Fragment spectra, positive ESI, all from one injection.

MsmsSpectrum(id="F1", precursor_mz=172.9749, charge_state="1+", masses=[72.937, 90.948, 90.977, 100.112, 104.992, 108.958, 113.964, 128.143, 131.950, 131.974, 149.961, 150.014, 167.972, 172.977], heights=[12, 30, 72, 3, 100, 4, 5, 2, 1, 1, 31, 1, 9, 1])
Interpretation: Likely inorganic or metal-containing ion. Eluted at 0.6 min.

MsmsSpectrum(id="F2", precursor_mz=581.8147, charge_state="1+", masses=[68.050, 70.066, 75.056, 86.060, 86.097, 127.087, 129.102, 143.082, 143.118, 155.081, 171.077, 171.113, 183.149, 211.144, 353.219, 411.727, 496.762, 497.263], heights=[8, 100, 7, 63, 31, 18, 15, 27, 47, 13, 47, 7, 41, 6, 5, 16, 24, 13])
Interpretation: No formula scored well. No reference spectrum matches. Eluted at 0.7 min.

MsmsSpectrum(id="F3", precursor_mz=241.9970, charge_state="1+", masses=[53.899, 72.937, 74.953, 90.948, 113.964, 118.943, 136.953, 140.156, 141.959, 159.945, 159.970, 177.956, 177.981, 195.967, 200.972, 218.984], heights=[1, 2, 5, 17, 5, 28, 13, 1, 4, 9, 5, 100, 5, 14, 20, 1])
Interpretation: Likely inorganic or metal-containing ion. Eluted at 2.4 min.

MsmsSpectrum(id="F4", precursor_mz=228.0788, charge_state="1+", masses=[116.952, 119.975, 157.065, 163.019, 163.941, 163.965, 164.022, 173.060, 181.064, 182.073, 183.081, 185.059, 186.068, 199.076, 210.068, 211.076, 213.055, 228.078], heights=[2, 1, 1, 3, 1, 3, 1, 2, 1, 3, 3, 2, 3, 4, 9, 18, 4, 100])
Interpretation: Probably not a sample metabolite as such: calcium adduct ion, CaC8H16N2O3+. Eluted at 6.7 min.

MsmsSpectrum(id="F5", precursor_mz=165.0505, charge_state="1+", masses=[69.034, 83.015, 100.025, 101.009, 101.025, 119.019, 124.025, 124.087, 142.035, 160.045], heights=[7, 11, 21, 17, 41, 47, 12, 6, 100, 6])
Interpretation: Probably not a sample metabolite as such: magnesium adduct ion, MgC6H9N2O2+. Eluted at 7.2 min.

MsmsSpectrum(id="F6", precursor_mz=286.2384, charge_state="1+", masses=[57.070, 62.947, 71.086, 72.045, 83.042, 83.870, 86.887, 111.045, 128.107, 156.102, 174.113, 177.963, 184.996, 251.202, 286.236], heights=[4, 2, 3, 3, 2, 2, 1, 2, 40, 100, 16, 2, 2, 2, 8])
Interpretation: C16H32NO3+; most likely C16H31NO3 as [M+H]+. No structure assigned. Eluted at 10.9 min.
Peak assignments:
- 128.107: C7H14NO+
- 156.102: C8H14NO2+
- 174.113: C8H16NO3+
- 286.236: precursor

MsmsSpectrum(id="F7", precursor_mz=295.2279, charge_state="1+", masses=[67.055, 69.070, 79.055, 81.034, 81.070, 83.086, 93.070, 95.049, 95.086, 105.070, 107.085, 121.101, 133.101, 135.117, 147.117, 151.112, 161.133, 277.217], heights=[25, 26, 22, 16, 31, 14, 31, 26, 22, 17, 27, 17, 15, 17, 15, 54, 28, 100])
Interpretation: Tentatively the lipid FA 18:3;O (C18H30O3, [M+H]+). Eluted at 11.3 min.
Peak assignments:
- 67.055: C5H7+
- 69.070: C5H9+
- 79.055: C6H7+
- 81.034: C5H5O+
- 81.070: C6H9+
- 83.086: C6H11+
- 93.070: C7H9+
- 95.049: C6H7O+
- 95.086: C7H11+
- 105.070: C8H9+
- 107.085: C8H11+
- 121.101: C9H13+
- 133.101: C10H13+
- 135.117: C10H15+
- 147.117: C11H15+
- 151.112: C10H15O+
- 161.133: C12H17+
- 277.217: C18H29O2+

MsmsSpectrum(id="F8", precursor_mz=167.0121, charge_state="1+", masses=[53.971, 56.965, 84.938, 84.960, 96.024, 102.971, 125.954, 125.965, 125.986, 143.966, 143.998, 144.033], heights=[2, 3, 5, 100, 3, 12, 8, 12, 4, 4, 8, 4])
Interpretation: Likely inorganic or metal-containing ion. Eluted at 11.3 min.

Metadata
Organism: Bacteroides ovatus
Instrument: Q Exactive
Study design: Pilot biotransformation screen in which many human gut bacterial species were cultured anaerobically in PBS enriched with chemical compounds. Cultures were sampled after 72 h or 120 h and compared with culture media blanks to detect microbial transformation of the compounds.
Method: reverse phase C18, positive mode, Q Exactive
Time: 72 h
Extract: methanol-water 1:1
Medium: PBS 1x enriched with chemical compounds
Setting: anaerobic
Material: bacterial culture
Study: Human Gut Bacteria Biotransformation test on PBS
